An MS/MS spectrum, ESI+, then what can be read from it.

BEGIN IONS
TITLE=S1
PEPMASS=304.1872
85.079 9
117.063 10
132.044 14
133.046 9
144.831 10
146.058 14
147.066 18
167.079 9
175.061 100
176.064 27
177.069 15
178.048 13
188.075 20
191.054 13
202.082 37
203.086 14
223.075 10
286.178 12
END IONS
Tentative composition C18H26NO3+. A better scan would help confirm this. Some main peaks are unassigned, so the spectrum may be mixed. Elutes at 7.1 min.

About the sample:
Source given for the study: Bacteria
Instrument: maXis
Medium: ISP2
Method: maXis LC-MS/MS
Material: bacterial culture
Health: cystic fibrosis
Study: CF sputum bacterial isolates
MassIVE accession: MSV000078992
